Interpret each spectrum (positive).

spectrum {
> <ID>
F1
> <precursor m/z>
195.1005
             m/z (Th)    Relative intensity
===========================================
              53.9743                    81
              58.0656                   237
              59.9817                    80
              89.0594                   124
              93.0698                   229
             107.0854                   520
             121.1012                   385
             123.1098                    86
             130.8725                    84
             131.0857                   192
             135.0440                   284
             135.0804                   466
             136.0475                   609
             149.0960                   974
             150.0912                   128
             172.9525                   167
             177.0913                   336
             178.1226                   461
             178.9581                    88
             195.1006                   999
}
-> C11H15O3+; most likely C11H14O3 as [M+H]+. No structure assigned. RT 77 s.
Annotated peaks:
  93.0698 C7H9+
  107.0854 C8H11+ (loss of C3H4O3)
  121.1012 C9H13+ (loss of C2H2O3)
  131.0857 C10H11+ (loss of CH2O2 + H2O)
  135.0440 C8H7O2+ (loss of C3H8O)
  135.0804 C9H11O+ (loss of C2H4O2)
  149.0960 C10H13O+ (loss of CH2O2)
  177.0913 C11H13O2+ (loss of H2O)
  195.1006 C11H15O3+ (precursor)
Possible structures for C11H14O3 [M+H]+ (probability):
  Galiellalactone, CC1C=C2C(=O)OC3CCC(C1)C23O 18%
  Dehydrololiolide, (R)-, CC1(C)CC(=O)CC2(C)OC(=O)C=C12 6%
  4a,5-dimethyl-4,5,6,7-tetrahydroisochromene-1,3-dione, CC1CCC=C2C(=O)OC(=O)CC21C 4%
  8-methyl-2-oxatricyclo[6.3.0.01,5]undecane-3,9-dione, CC12CCC3CC(=O)OC31CCC2=O 3%
  other 69%

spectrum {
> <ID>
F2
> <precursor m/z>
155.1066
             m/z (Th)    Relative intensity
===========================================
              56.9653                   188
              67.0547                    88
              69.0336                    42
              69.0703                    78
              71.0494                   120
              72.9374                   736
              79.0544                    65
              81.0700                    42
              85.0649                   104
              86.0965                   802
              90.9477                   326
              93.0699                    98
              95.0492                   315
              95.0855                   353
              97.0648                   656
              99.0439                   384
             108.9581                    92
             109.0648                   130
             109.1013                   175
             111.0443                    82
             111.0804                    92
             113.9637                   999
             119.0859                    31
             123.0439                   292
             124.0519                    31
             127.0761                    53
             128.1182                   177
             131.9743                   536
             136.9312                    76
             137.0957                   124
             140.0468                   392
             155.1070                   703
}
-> Precursor loses CH2O2 to 109.1013, C2H6O to 109.0648, C4H8 to 99.0439, C2H4O2 to 95.0855. Fragments with one fitting formula: 137.0957 C9H13O+, 111.0804 C7H11O+, 111.0443 C6H7O2+, 109.1013 C8H13+, 109.0648 C7H9O+, 99.0439 C5H7O2+, 97.0648 C6H9O+, 95.0855 C7H11+, 95.0492 C6H7O+, 93.0699 C7H9+, 86.0965 C5H12N+, 85.0649 C5H9O+, 79.0544 C6H7+, 71.0494 C4H7O+, 69.0703 C5H9+, 67.0547 C5H7+. Commonly read as 86.0965 (leucine or isoleucine immonium), though other structures fit. Formula: undetermined. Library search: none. RT 65 s.

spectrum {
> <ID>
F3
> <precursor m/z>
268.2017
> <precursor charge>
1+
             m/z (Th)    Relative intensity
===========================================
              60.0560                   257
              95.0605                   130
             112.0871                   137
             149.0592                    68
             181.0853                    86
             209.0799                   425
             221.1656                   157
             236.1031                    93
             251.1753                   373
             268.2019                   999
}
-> C14H26N3O2+; most likely C14H25N3O2 as [M+H]+. No structure assigned. RT 70 s.
Annotated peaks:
  95.0605 C5H7N2+
  112.0871 C5H10N3+
  221.1656 C13H21N2O+ (loss of CH5NO)
  251.1753 C14H23N2O2+ (loss of NH3)
  268.2019 C14H26N3O2+ (precursor)

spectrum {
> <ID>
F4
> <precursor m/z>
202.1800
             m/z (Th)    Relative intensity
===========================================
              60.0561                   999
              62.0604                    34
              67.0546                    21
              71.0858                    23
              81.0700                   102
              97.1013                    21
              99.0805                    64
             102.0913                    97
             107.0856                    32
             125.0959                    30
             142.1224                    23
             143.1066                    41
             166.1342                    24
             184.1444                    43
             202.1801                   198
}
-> Tentative composition C11H24NO2+. RT 73 s.
Annotated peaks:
  81.0700 C6H9+
  99.0805 C6H11O+
  102.0913 C5H12NO+
  143.1066 C8H15O2+ (loss of C3H9N)
  202.1801 C11H24NO2+ (precursor)

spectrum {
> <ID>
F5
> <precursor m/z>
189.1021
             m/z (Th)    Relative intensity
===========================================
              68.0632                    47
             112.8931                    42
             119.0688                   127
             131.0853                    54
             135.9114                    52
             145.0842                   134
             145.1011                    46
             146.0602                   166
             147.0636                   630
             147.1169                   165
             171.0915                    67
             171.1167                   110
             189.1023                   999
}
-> Reads as siloxane background ion. RT 72 s.

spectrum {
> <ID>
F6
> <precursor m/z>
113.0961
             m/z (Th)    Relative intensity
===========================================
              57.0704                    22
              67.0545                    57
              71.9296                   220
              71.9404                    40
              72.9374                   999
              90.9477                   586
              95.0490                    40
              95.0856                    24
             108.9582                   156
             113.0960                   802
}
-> Tentative composition C7H13O+. Some main peaks are unassigned, so the spectrum may be mixed. RT 64 s.

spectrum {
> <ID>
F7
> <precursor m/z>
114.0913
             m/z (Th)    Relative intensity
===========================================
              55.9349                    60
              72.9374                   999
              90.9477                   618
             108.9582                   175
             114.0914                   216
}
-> Tentative composition C6H12NO+. Some main peaks are unassigned, so the spectrum may be mixed. RT 70 s.

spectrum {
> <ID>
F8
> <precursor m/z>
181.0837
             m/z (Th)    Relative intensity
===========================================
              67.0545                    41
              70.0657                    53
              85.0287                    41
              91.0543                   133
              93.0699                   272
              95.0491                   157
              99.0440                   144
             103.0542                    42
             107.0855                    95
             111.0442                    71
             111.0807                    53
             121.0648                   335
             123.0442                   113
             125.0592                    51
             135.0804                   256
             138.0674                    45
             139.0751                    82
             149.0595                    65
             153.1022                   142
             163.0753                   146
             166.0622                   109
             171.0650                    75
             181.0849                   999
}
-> Fragments with one fitting formula: 125.0592 C7H9O2+, 123.0442 C7H7O2+, 111.0807 C7H11O+, 111.0442 C6H7O2+, 99.0440 C5H7O2+, 85.0287 C4H5O2+, 67.0545 C5H7+. Formula: undetermined. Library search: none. RT 66 s.

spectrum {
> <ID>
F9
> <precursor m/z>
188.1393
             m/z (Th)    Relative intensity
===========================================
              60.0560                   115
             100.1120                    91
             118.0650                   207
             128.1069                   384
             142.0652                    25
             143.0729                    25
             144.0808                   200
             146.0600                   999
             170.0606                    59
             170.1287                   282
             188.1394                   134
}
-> Composition C8H18N3O2+; not identified further. A better scan would help confirm this. Some main peaks are unassigned, so the spectrum may be mixed. RT 74 s.

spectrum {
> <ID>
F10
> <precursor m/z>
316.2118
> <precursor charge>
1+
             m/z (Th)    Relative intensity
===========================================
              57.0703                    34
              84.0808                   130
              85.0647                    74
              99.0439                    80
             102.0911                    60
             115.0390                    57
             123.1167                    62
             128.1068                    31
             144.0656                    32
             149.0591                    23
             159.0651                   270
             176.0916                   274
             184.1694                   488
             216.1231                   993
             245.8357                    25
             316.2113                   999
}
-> [M+H]+ of C16H29NO5; best candidate, uncertain: COC(=O)CCC(=O)OCCN1C(C)(C)CC(O)CC1(C)C. RT 71 s.
Annotated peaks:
  84.0808 C5H10N+
  85.0647 C5H9O+
  99.0439 C5H7O2+
  102.0911 C5H12NO+
  115.0390 C5H7O3+
  123.1167 C9H15+
  159.0651 C7H11O4+
  176.0916 C7H14NO4+
  184.1694 C11H22NO+
  216.1231 C10H18NO4+
  316.2113 C16H30NO5+ (precursor)
Possible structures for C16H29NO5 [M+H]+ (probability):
  COC(=O)CCC(=O)OCCN1C(C)(C)CC(O)CC1(C)C 64%
  C=C(CC(=O)OC)OOCCN1C(C)(C)CC(O)CC1(C)C 6%
  COC(=O)CCC(=O)OCCN1C(C)(C)CCC(O)C1(C)C 3%
  other 27%

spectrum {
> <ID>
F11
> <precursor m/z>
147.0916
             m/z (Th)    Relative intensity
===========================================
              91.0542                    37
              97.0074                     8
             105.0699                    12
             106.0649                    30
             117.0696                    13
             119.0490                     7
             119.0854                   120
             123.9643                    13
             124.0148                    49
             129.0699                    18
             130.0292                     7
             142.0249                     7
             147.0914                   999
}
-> C9H11N2+; most likely C9H10N2 as [M+H]+. No structure assigned. RT 80 s.

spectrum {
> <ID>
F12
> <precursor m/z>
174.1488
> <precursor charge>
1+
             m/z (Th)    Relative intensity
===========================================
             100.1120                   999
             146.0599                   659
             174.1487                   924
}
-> C9H20NO2+; most likely C9H19NO2 as [M+H]+. No structure assigned. A better scan would help confirm this. RT 70 s.
Annotated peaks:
  100.1120 C6H14N+ (loss of C3H6O2)
  174.1487 C9H20NO2+ (precursor)

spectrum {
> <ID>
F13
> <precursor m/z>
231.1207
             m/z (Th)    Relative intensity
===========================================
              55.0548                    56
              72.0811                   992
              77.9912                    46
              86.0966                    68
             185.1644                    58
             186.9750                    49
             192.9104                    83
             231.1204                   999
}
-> Tentative composition C9H20NaO5+. This ion alone may not settle the call. RT 72 s.

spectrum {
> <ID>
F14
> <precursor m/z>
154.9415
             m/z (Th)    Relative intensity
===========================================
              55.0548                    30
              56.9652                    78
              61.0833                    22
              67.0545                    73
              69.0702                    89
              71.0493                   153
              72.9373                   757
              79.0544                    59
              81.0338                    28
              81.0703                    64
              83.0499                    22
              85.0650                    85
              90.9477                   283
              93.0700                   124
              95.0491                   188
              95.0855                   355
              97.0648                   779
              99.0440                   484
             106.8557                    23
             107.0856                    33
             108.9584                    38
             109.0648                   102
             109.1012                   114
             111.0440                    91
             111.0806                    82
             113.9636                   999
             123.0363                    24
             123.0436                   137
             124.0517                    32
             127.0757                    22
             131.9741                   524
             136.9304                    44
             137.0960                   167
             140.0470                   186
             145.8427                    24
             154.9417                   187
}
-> Reads as inorganic or metal-containing ion. A better scan would help confirm this. RT 72 s.

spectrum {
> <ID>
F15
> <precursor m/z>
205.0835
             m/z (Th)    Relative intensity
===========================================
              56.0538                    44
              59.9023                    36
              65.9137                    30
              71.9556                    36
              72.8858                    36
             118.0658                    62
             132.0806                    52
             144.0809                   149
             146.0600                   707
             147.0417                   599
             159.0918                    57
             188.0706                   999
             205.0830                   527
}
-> Tentative composition C10H14NaO3+. A better scan would help confirm this. Some main peaks are unassigned, so the spectrum may be mixed. RT 68 s.

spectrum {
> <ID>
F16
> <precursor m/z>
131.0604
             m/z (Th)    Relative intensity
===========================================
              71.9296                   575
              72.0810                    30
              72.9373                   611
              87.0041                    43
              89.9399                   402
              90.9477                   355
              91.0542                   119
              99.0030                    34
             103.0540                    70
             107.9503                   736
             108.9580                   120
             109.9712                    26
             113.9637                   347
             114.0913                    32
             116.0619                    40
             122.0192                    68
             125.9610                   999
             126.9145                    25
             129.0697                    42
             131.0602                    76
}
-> Tentative composition C8H7N2+. May be an in-source fragment. Some main peaks are unassigned, so the spectrum may be mixed. RT 74 s.

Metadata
Source given for the study: environmental samples
Instrument: Q Exactive
Sample: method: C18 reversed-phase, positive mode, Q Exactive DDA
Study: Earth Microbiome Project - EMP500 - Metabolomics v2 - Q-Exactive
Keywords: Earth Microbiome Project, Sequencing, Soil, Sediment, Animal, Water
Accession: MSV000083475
